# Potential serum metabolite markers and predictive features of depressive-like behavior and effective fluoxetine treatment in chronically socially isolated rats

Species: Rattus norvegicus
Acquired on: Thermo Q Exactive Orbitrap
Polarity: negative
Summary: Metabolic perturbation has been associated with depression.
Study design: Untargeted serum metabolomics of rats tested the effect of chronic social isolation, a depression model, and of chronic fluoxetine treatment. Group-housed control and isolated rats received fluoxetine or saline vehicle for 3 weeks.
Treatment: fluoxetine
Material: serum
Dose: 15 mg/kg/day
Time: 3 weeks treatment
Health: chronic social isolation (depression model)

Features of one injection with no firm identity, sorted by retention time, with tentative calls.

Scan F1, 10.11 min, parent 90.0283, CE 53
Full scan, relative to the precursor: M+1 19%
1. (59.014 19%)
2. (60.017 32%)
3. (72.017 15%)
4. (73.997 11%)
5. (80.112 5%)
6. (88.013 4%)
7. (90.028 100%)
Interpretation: Precursor loses H2O to 72.017, CH2O to 60.017.

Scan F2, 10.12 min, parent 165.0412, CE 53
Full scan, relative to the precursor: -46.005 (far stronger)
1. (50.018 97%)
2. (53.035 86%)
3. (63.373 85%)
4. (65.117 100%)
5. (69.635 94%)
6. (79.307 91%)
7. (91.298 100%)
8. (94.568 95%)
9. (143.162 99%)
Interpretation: Ion formula probably C6H5N4O2-. Some main peaks are unassigned, so the spectrum may be mixed.

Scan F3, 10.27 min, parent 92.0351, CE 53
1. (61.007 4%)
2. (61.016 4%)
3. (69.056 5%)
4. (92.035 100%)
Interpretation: Ion formula probably C2H6NO3-.

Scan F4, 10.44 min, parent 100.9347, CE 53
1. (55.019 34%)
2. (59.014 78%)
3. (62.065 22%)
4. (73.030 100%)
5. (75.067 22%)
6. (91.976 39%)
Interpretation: Not annotated. The spectrum may be mixed.

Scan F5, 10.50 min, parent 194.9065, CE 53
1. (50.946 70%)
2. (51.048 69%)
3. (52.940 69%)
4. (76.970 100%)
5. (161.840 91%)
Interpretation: Reads as inorganic or metal-containing ion.

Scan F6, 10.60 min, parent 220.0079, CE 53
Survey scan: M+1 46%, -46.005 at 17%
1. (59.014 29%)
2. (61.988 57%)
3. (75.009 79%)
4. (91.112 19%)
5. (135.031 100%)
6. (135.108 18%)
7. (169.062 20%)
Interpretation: No confident match or formula.

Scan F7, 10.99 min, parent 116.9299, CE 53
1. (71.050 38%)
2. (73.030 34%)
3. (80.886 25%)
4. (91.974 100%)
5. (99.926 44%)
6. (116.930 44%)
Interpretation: Reads as inorganic or metal-containing ion. The spectrum may be mixed.

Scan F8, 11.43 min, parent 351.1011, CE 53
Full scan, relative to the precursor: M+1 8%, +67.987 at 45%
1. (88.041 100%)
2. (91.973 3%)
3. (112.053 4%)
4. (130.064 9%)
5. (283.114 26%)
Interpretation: Tentative formulas, best first: C16H19N2O5S-, score 0.70. Top candidate: [M-H]- of C16H20N2O5S.

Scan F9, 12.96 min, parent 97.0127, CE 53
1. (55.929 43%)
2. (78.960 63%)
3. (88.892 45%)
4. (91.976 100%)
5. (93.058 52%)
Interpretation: Reads as inorganic or metal-containing ion.

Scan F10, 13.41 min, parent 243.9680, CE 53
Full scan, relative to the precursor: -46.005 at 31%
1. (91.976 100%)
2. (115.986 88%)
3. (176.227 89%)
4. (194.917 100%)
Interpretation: Reads as inorganic or metal-containing ion.

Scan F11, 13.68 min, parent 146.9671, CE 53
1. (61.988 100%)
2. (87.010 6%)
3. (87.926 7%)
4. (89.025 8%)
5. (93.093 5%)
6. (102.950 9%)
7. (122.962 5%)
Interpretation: Not annotated.

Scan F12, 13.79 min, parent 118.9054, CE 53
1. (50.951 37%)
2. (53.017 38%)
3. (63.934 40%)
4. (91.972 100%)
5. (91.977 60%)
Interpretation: Reads as inorganic or metal-containing ion.

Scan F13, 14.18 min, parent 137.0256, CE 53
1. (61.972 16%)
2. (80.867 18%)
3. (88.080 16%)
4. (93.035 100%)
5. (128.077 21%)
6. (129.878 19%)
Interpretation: Precursor loses CO2 to 93.035. The spectrum may be mixed.

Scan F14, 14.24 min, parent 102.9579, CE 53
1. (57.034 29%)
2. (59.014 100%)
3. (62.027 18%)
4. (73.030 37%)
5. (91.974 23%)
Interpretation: No confident match or formula. The spectrum may be mixed.

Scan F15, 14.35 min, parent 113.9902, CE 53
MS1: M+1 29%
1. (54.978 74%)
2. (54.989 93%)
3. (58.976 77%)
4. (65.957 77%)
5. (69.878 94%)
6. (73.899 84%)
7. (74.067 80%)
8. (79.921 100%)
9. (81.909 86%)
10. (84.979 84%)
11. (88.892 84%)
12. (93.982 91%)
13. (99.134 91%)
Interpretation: Reads as inorganic or metal-containing ion.

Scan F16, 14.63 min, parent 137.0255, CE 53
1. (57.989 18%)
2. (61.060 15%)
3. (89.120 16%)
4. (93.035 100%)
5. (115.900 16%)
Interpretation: Precursor loses CO2 to 93.035. The spectrum may be mixed.

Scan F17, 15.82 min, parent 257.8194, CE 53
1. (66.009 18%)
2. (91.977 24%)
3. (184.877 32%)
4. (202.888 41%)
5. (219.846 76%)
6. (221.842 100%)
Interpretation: Reads as inorganic or metal-containing ion.

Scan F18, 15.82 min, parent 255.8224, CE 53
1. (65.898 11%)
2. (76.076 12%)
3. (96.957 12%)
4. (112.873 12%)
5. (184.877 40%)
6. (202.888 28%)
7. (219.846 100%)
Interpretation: Reads as inorganic or metal-containing ion.

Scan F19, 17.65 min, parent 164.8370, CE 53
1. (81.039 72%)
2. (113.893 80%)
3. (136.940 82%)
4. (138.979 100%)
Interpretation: Reads as inorganic or metal-containing ion. The spectrum may be mixed.
